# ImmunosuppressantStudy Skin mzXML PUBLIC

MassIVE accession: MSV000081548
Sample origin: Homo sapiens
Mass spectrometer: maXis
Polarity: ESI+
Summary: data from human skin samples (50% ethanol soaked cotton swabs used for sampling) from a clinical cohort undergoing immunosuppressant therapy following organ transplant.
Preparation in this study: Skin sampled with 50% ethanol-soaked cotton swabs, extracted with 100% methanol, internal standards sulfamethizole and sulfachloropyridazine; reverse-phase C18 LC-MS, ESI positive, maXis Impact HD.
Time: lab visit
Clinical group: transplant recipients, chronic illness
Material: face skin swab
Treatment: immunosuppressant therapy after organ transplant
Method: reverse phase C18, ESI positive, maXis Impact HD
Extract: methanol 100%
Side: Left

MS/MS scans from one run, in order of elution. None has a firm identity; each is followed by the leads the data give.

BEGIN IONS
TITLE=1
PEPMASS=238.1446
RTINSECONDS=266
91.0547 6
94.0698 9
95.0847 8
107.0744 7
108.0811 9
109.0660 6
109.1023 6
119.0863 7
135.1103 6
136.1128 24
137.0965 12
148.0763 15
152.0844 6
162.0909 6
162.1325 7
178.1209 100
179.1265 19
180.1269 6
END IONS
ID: The ion is C13H20NO3+. This scan alone may not settle the call.

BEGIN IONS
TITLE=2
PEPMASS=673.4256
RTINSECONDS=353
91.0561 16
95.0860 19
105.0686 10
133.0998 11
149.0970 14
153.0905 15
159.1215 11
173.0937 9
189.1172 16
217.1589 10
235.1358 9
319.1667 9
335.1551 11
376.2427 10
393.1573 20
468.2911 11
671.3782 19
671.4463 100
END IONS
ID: Fragments with one fitting formula: 149.0970 C10H13O+, 95.0860 C7H11+.

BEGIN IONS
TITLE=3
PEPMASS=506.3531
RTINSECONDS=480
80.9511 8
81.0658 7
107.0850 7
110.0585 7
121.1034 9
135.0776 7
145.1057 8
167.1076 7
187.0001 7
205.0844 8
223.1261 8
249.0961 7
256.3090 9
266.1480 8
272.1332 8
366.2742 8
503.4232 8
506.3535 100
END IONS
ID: Tentative composition C28H50NaO6+. The selected precursor is its M+1 isotope peak.

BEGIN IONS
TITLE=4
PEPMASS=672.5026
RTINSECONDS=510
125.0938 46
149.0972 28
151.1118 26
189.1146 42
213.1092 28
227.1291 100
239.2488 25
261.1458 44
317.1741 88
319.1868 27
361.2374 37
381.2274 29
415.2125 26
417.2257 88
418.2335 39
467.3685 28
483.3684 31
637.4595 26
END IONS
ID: Not annotated.

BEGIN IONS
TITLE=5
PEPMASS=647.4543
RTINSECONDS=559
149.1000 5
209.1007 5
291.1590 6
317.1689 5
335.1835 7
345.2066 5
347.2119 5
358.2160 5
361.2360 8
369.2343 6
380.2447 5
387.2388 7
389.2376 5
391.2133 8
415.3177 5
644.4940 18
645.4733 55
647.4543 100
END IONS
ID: Not annotated.

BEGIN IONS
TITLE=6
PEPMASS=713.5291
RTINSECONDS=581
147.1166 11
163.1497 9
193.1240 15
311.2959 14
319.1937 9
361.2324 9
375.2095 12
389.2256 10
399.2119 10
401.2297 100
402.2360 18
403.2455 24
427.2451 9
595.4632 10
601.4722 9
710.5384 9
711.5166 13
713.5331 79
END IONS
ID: Fragments with one fitting formula: 147.1166 C11H15+. Candidate ion formulas, none certain: C39H73N2O9+ (score 0.12, explains 83%).

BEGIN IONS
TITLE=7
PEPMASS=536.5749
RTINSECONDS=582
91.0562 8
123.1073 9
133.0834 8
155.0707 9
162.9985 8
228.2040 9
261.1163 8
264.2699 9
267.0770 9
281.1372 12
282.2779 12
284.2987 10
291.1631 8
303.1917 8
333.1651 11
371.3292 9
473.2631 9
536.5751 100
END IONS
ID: Tentative composition C36H74NO+. The call may need more than this one scan.

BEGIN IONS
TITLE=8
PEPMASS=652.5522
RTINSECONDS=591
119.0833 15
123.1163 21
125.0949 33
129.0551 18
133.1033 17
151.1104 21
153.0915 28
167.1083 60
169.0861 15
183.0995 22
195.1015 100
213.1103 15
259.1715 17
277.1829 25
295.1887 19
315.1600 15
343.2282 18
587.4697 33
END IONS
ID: Fragments with one fitting formula: 129.0551 C6H9O3+, 123.1163 C9H15+.
